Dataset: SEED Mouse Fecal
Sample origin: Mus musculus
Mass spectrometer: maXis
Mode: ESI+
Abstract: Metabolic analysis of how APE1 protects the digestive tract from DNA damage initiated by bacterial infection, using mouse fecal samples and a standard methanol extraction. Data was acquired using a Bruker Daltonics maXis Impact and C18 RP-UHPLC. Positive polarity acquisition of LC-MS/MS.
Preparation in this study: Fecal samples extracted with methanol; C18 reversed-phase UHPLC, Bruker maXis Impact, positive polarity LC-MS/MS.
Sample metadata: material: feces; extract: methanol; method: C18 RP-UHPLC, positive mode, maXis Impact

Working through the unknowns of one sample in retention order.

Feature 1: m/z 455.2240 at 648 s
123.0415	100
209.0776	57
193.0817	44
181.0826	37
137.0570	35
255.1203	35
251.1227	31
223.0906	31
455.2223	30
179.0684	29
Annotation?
C21H36NaO9+; most likely C21H36O9 as [M+Na]+. No structure assigned. This scan alone may not settle the call. Confidence 0.76.
Peak formulas, by exact mass: 123.0415: C5H8NaO2+ | 137.0570: C6H10NaO2+ | 181.0826: C8H14NaO3+ | 193.0817: C9H14NaO3+ | 209.0776: C9H14NaO4+ | 251.1227: C12H20NaO4+ | 455.2223: precursor

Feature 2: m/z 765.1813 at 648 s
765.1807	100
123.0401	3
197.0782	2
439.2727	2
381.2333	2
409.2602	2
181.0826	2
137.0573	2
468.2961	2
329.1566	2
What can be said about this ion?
Best ion formula, uncertain: C32H38NaO20+. This scan alone may not settle the call.

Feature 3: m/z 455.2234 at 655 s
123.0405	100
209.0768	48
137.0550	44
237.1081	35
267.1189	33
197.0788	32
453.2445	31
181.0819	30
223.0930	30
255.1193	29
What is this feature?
C21H36NaO9+; most likely C21H36O9 as [M+Na]+. No structure assigned. This scan alone may not settle the call. Confidence 0.76.
Peak formulas, by exact mass: 123.0405: C5H8NaO2+ | 181.0819: C8H14NaO3+ | 209.0768: C9H14NaO4+ | 223.0930: C10H16NaO4+ | 237.1081: C11H18NaO4+ | 267.1189: C12H20NaO5+

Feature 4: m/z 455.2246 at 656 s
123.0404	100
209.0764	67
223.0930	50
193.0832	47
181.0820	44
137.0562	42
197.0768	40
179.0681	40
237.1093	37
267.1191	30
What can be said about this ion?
C21H36NaO9+; most likely C21H36O9 as [M+Na]+. No structure assigned. This scan alone may not settle the call. Confidence 0.72.
Peak formulas, by exact mass: 123.0404: C5H8NaO2+ | 137.0562: C6H10NaO2+ | 181.0820: C8H14NaO3+ | 193.0832: C9H14NaO3+ | 197.0768: C8H14NaO4+ | 209.0764: C9H14NaO4+ | 223.0930: C10H16NaO4+

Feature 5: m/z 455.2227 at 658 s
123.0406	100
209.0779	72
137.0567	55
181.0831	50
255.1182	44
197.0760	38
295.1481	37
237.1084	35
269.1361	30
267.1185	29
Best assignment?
C21H36NaO9+; most likely C21H36O9 as [M+Na]+. No structure assigned. This scan alone may not settle the call. Confidence 0.86.
Peak formulas, by exact mass: 123.0406: C5H8NaO2+ | 137.0567: C6H10NaO2+ | 181.0831: C8H14NaO3+ | 197.0760: C8H14NaO4+ | 209.0779: C9H14NaO4+ | 237.1084: C11H18NaO4+ | 255.1182: C11H20NaO5+ | 267.1185: C12H20NaO5+ | 295.1481: C14H24NaO5+

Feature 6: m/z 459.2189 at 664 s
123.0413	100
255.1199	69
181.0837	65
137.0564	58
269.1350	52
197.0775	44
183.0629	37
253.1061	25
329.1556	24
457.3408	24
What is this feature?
Candidate ion formulas, none certain: C20H36NaO10+ (96% of fragment height). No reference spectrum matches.

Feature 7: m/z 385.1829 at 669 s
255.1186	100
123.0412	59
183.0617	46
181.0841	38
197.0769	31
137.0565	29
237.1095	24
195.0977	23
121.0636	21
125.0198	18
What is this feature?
Best ion formula, uncertain: C17H30NaO8+. Confidence 0.60.
Peak formulas, by exact mass: 123.0412: C5H8NaO2+ | 125.0198: C4H6NaO3+ | 137.0565: C6H10NaO2+ | 183.0617: C7H12NaO4+ | 195.0977: C9H16NaO3+ | 197.0769: C8H14NaO4+ | 237.1095: C11H18NaO4+ | 255.1186: C11H20NaO5+

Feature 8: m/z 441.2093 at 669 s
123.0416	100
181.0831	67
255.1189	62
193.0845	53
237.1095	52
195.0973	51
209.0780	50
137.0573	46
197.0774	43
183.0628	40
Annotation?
Candidate ion formulas, none certain: C20H34NaO9+ (96% of fragment height). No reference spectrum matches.

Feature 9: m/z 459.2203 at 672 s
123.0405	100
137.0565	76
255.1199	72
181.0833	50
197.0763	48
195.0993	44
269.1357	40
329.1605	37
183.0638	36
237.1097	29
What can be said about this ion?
Candidate ion formulas, none certain: C20H36NaO10+ (91% of fragment height). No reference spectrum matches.

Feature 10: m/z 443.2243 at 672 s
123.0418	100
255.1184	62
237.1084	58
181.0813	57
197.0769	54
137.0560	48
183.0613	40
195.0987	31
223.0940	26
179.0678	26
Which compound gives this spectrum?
Best ion formula, uncertain: C20H36NaO9+. This ion alone may not settle the call. Confidence 0.72.
Peak formulas, by exact mass: 123.0418: C5H8NaO2+ | 137.0560: C6H10NaO2+ | 179.0678: C8H12NaO3+ | 181.0813: C8H14NaO3+ | 183.0613: C7H12NaO4+ | 195.0987: C9H16NaO3+ | 197.0769: C8H14NaO4+ | 237.1084: C11H18NaO4+ | 255.1184: C11H20NaO5+

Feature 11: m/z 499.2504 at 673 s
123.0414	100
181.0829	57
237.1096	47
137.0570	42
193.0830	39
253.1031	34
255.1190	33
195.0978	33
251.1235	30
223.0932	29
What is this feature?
Best ion formula, uncertain: C23H40NaO10+. This scan alone may not settle the call. Confidence 0.73.
Peak formulas, by exact mass: 123.0414: C5H8NaO2+ | 137.0570: C6H10NaO2+ | 181.0829: C8H14NaO3+ | 193.0830: C9H14NaO3+ | 195.0978: C9H16NaO3+ | 223.0932: C10H16NaO4+ | 251.1235: C12H20NaO4+ | 253.1031: C11H18NaO5+ | 255.1190: C11H20NaO5+

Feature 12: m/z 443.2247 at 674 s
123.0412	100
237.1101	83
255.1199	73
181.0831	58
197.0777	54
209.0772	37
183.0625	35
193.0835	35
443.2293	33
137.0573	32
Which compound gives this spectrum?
Best ion formula, uncertain: C20H36NaO9+. This ion alone may not settle the call. Confidence 0.71.
Peak formulas, by exact mass: 123.0412: C5H8NaO2+ | 137.0573: C6H10NaO2+ | 181.0831: C8H14NaO3+ | 183.0625: C7H12NaO4+ | 197.0777: C8H14NaO4+ | 209.0772: C9H14NaO4+

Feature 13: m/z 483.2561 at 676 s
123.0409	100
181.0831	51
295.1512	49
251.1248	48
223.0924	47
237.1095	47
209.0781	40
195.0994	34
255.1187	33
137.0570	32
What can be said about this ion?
Candidate ion formulas, none certain: C23H40NaO9+ (96% of fragment height). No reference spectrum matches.

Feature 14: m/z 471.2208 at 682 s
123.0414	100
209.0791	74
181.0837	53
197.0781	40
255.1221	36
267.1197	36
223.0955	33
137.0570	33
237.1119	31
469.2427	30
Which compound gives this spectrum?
Formula: undetermined. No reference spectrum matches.

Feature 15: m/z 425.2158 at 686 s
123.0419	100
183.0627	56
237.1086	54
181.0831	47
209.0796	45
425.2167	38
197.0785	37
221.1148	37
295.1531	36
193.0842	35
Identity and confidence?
Best ion formula, uncertain: C20H34NaO8+. This scan alone may not settle the call. Confidence 0.69.
Peak formulas, by exact mass: 123.0419: C5H8NaO2+ | 181.0831: C8H14NaO3+ | 183.0627: C7H12NaO4+ | 237.1086: C11H18NaO4+ | 425.2167: precursor

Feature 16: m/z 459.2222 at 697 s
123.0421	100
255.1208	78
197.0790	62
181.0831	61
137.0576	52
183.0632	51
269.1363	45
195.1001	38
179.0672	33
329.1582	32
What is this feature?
Best ion formula, uncertain: C20H36NaO10+. This ion alone may not settle the call. Confidence 0.73.
Peak formulas, by exact mass: 137.0576: C6H10NaO2+ | 179.0672: C8H12NaO3+ | 181.0831: C8H14NaO3+

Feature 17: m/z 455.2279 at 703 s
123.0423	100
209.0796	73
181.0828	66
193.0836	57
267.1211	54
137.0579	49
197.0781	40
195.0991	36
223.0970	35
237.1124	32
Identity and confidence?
Best ion formula, uncertain: C21H36NaO9+. This scan alone may not settle the call. Confidence 0.74.
Peak formulas, by exact mass: 181.0828: C8H14NaO3+ | 197.0781: C8H14NaO4+ | 223.0970: C12H15O4+ | 237.1124: C13H17O4+

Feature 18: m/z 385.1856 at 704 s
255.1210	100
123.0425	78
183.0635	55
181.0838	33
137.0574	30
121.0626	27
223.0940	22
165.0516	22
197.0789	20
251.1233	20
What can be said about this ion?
Reads as calcium adduct ion (CaC17H33N2O3S+). Confidence 0.59.

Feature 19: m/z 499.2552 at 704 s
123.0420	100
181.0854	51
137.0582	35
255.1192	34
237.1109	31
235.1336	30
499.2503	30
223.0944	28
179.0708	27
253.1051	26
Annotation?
Best ion formula, uncertain: C23H40NaO10+. This scan alone may not settle the call. Confidence 0.70.
Peak formulas, by exact mass: 123.0420: C5H8NaO2+ | 179.0708: C10H11O3+ | 181.0854: C10H13O3+ | 235.1336: C14H19O3+ | 255.1192: C11H20NaO5+ | 499.2503: precursor

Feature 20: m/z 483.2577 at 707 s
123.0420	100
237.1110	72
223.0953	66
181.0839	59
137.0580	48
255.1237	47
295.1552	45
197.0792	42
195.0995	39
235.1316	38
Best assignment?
Best ion formula, uncertain: C23H40NaO9+. This scan alone may not settle the call. Confidence 0.63.
Peak formulas, by exact mass: 255.1237: C13H19O5+ | 295.1552: C16H23O5+

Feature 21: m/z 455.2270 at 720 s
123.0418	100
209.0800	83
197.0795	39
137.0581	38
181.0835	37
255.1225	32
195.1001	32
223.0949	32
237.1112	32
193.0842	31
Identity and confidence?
C21H36NaO9+; most likely C21H36O9 as [M+Na]+. No structure assigned. This scan alone may not settle the call. Confidence 0.72.
Peak formulas, by exact mass: 123.0418: C5H8NaO2+ | 181.0835: C8H14NaO3+ | 209.0800: C11H13O4+ | 255.1225: C13H19O5+

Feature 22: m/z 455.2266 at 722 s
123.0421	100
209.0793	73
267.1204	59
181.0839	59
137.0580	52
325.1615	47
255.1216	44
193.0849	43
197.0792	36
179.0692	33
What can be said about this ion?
Best ion formula, uncertain: C21H36NaO9+. This scan alone may not settle the call. Confidence 0.75.
Peak formulas, by exact mass: 179.0692: C10H11O3+ | 193.0849: C11H13O3+

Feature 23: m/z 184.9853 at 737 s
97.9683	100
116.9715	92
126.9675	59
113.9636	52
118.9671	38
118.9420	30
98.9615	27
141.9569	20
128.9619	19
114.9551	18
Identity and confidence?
Reads as inorganic or metal-containing ion. Confidence 0.80.

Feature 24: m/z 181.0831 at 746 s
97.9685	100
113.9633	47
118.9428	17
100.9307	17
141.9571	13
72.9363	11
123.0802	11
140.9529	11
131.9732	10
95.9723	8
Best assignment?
Reads as inorganic or metal-containing ion. Confidence 0.80.
